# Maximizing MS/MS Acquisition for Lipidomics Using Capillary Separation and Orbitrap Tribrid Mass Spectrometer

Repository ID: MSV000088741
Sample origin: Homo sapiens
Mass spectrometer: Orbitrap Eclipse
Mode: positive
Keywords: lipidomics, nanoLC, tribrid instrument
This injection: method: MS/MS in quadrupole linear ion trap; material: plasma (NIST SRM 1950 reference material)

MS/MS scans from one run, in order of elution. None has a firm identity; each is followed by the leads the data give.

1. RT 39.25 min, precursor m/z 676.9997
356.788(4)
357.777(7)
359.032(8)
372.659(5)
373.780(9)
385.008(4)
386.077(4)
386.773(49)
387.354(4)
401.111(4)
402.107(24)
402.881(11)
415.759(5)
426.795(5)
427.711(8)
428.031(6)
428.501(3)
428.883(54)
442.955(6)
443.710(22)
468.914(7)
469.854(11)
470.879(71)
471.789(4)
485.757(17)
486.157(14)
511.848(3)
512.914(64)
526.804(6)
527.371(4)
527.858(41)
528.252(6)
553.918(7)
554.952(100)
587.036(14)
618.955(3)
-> Reads as inorganic or metal-containing ion.

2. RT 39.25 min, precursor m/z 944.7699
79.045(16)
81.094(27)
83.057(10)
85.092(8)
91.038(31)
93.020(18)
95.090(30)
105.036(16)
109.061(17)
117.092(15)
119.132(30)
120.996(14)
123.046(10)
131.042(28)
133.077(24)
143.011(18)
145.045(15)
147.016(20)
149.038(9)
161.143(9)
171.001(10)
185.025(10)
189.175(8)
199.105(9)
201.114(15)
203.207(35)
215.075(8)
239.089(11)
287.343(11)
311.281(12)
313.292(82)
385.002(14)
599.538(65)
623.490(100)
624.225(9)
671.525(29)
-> Ion formula probably C61H102NO6+.

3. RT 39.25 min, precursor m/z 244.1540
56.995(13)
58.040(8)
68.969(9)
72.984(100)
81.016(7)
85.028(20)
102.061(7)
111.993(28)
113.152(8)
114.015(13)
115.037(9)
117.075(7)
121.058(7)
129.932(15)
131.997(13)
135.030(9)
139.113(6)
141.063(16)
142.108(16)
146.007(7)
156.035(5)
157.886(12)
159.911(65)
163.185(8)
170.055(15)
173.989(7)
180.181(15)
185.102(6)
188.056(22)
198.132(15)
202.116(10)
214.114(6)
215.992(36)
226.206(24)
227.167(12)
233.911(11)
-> Ion formula probably C12H22NO4+. A better scan would help confirm this. Some main peaks are unassigned, so the spectrum may be mixed.

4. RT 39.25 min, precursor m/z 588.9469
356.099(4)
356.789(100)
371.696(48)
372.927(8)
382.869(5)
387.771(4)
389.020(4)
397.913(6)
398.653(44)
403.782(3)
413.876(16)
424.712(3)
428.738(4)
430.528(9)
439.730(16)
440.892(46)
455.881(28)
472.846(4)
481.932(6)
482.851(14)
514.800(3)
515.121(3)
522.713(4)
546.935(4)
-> Reads as inorganic or metal-containing ion.

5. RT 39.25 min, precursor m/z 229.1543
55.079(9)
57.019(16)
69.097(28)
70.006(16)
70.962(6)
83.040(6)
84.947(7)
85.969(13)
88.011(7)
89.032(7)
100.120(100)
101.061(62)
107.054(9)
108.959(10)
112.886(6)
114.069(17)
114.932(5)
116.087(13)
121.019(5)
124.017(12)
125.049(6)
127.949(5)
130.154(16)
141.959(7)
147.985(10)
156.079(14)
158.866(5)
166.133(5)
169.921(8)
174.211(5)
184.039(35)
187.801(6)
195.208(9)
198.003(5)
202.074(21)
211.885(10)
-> Ion formula probably C11H21N2O3+. A better scan would help confirm this. Some main peaks are unassigned, so the spectrum may be mixed.

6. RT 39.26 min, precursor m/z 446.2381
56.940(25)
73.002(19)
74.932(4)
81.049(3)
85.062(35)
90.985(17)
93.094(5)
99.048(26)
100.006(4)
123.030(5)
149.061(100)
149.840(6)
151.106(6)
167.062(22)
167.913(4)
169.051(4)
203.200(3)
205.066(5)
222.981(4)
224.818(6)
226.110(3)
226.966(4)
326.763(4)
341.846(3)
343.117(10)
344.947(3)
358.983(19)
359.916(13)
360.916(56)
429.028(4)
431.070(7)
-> Ion formula probably C21H36NO9+. Some main peaks are unassigned, so the spectrum may be mixed.

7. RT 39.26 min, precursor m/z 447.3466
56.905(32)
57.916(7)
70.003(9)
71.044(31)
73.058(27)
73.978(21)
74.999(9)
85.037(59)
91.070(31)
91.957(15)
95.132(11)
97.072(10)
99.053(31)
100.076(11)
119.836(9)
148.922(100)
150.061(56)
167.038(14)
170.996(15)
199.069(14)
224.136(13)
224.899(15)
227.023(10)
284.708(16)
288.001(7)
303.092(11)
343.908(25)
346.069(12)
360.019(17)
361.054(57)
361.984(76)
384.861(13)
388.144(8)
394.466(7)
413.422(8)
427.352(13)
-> Ion formula probably C28H47O4+. Some main peaks are unassigned, so the spectrum may be mixed.

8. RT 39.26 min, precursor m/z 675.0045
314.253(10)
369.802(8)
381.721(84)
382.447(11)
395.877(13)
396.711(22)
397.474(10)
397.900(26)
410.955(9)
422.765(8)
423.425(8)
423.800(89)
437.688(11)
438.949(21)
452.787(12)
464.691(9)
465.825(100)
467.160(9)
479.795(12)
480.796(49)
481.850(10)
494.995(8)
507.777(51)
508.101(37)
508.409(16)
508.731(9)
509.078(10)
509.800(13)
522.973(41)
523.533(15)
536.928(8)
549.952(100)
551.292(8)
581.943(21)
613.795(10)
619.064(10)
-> Reads as inorganic or metal-containing ion.

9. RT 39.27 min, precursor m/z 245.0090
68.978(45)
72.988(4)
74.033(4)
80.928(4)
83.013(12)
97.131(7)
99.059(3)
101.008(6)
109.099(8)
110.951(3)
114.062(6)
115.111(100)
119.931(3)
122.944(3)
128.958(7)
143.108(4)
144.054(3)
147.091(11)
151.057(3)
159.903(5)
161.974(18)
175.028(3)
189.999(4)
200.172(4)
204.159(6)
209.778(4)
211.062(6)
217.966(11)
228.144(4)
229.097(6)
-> Unknown.

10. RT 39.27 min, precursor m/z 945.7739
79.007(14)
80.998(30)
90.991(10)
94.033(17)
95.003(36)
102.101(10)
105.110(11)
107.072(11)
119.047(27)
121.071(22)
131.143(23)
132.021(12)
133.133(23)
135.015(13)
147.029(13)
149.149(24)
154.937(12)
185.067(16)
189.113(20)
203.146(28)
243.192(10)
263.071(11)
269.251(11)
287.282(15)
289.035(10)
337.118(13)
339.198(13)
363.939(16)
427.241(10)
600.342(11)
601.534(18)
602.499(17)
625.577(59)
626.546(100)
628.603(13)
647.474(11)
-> Ion formula probably C61H102NO6+. The selected precursor is its M+1 isotope peak.

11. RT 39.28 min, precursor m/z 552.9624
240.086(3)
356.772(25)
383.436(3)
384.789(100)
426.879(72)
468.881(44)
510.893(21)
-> Reads as inorganic or metal-containing ion.

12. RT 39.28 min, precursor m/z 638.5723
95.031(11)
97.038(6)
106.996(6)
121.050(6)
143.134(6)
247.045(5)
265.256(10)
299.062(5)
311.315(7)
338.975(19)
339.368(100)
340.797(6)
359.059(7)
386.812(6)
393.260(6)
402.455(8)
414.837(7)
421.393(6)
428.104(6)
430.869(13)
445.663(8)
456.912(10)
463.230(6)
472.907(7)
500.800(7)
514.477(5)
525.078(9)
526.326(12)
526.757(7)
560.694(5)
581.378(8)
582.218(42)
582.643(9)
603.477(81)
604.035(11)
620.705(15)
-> Ion formula probably C39H76NO5+. A better scan would help confirm this. Some main peaks are unassigned, so the spectrum may be mixed.

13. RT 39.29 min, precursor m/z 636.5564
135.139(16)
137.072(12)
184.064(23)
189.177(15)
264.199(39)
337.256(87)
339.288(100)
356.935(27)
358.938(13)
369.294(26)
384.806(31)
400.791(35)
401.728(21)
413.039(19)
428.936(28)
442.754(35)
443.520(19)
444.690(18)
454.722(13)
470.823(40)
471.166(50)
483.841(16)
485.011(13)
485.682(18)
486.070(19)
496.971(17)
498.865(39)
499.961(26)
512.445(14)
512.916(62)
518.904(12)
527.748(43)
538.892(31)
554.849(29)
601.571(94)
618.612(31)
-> Ion formula probably C39H74NO5+.

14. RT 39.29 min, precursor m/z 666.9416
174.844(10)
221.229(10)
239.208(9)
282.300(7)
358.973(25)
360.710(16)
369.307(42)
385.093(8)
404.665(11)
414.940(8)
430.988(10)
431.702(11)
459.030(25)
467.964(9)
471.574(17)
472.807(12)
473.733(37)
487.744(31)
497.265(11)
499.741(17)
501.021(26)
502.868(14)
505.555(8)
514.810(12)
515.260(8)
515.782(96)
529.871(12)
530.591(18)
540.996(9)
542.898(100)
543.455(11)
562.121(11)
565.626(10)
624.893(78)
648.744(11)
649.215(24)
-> Reads as inorganic or metal-containing ion.

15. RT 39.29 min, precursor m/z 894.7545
81.083(12)
97.100(3)
107.146(5)
109.132(8)
121.091(5)
123.085(4)
135.037(3)
263.212(6)
337.327(6)
575.493(4)
577.487(4)
599.575(100) "C41H75O2+"
600.320(4)
-> Ion formula probably C57H100NO6+.

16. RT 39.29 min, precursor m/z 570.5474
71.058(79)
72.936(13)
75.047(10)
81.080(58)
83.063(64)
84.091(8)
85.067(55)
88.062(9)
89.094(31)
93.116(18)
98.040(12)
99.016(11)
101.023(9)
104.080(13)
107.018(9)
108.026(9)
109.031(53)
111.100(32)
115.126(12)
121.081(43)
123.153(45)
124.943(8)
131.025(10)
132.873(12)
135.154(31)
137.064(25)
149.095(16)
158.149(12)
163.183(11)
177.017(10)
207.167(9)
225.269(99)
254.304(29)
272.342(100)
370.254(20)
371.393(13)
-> Not annotated.
